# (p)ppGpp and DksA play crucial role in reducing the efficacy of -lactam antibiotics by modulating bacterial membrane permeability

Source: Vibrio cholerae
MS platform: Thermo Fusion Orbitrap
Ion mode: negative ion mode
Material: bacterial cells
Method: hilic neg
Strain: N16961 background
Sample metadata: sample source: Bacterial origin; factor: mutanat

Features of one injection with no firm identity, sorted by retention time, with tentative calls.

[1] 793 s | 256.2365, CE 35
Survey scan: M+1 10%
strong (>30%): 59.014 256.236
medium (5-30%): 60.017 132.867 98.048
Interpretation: Ion C16H31O2-, likely [M-H]- of C16H32O2; structure open. What was isolated is the M+1 isotope of that ion. (p = 0.88)

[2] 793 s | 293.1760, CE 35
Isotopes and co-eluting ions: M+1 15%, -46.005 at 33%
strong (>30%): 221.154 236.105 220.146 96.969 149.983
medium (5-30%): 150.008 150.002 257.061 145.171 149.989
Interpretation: Composition C17H25O4-; not identified further. A better scan would help confirm this. Some main peaks are unassigned, so the spectrum may be mixed.

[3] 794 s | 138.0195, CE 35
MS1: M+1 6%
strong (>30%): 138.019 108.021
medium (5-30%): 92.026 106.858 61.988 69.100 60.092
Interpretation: Composition C6H4NO3-; not identified further.

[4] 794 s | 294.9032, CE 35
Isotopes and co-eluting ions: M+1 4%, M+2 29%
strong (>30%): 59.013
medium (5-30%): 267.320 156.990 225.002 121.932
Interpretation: Reads as salt cluster ion (C4H6O8ClK2-). (p = 0.96)

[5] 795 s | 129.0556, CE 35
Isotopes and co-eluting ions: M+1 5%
strong (>30%): 59.014 [C2H3O2- (loss of C4H6O)] 77.095 57.034 [C3H5O- (loss of C3H4O2)] 56.015
Interpretation: Tentative composition C6H9O3-. (p = 0.88)

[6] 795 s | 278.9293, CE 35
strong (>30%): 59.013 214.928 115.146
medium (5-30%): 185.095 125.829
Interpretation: Reads as salt cluster ion (C4H6O8ClNaK-). A better scan would help confirm this. (p = 0.94)

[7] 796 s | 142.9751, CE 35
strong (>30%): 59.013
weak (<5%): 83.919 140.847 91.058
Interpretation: Tentative composition C2H4ClO5-. This ion alone may not settle the call. (p = 0.77) The spectrum may be mixed.

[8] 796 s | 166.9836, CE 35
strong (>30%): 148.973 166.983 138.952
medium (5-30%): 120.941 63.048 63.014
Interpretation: Reads as inorganic or metal-containing ion. (p = 0.65)

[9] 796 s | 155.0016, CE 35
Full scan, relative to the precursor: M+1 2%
strong (>30%): 59.013 [C2H3O2- (loss of CH4O3S)]
weak (<5%): 76.969 94.980
Interpretation: Tentative composition C3H7O5S-. This spectrum alone may not be enough to confirm it. (p = 0.78).
Candidates for C3H8O5S [M-H]-, with the chance of each: LLQ, O=S(=O)(O)CC(O)CO: 0.45; 2,2-dihydroxypropane-1-sulfonic acid, CC(O)(O)CS(=O)(=O)O: 0.03; something else: 0.52

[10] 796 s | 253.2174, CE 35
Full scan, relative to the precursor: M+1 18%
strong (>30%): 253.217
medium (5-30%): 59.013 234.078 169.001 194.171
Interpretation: Tentative composition C16H29O2-.

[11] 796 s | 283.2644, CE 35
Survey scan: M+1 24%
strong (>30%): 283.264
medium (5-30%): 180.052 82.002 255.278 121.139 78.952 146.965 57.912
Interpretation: Tentative composition C18H35O2-.

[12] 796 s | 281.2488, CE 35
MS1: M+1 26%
strong (>30%): 281.248 [C18H33O2- precursor] 59.013 [C2H3O2-] 199.092 190.861
Interpretation: Tentative composition C18H33O2-. (p = 0.54)

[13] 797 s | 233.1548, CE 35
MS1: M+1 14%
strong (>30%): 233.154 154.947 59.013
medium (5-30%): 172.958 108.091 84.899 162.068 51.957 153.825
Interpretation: Tentative composition C15H21O2-. A better scan would help confirm this. Some main peaks are unassigned, so the spectrum may be mixed.

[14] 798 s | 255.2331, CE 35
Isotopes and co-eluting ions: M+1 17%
strong (>30%): 59.014 [C2H3O2-] 255.233 [C16H31O2- precursor]
weak (<5%): 156.990 148.925 116.972 227.105
Interpretation: Ion C16H31O2-, likely [M-H]- of C16H32O2; structure open. (p = 0.79).
Candidates for C16H32O2 [M-H]-, with the chance of each: Palmitic acid, CCCCCCCCCCCCCCCC(=O)O: 0.35; Tetradecyl acetate, CCCCCCCCCCCCCCOC(C)=O: 0.11; something else: 0.54

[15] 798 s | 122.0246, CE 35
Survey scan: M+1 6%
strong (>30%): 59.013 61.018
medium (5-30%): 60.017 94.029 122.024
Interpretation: Ion C6H4NO2-, likely [M-H]- of C6H5NO2; structure open.
